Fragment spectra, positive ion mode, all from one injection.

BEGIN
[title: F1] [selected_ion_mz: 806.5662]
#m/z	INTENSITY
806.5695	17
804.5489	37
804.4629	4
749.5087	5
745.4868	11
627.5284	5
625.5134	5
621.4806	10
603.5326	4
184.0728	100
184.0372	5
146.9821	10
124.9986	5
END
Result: C46H81NO8P+; most likely C46H80NO8P as [M+H]+. No structure assigned. Likely class: Glycerophospholipids. Confidence 0.88. Retention time: 12.1 min.
Fragment ions: 806.5695 C46H81NO8P+ (precursor); 749.5087 C43H74O8P+ (C3H7N lost); 621.4806 C34H70O7P+; 603.5326 C39H71O4+; 184.0728 C5H15NO4P+; 124.9986 C2H6O4P+

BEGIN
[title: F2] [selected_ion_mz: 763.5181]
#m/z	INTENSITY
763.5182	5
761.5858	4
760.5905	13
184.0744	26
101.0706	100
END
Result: Tentative composition C42H77NaO8P+. This ion alone may not settle the call. Some main peaks are unassigned, so the spectrum may be mixed. Retention time: 12.4 min.

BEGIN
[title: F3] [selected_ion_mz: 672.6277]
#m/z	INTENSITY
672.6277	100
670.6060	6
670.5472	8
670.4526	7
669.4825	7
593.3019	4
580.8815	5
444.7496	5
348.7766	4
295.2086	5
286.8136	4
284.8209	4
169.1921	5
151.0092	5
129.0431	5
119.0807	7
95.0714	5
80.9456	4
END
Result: Ion formula C42H83NNaO3+; adduct and structure open. This ion alone may not settle the call. Retention time: 12.9 min.

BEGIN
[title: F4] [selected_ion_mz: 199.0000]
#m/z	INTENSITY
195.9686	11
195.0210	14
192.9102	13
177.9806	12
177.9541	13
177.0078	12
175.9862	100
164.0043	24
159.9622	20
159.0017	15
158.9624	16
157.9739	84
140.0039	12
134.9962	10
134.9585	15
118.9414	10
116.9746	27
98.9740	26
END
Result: Reads as inorganic or metal-containing ion. A better scan would help confirm this. Confidence 0.76. Retention time: 13.4 min.

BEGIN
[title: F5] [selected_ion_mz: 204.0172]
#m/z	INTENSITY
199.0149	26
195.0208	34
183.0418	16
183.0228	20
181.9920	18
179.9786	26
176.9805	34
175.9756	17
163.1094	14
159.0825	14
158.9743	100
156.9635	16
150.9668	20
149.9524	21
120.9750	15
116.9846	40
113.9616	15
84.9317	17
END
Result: No confident formula. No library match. Retention time: 14.8 min.

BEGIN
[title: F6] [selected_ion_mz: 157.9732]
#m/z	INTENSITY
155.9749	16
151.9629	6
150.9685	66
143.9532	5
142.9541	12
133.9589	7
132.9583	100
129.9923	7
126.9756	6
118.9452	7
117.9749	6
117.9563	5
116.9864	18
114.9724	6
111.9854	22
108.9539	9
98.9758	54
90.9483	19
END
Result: Reads as inorganic or metal-containing ion. Confidence 0.80. Retention time: 15.0 min.

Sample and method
Instrument: maXis
Run type: pooled QC
Title: CalTech murine model autism study 1st set
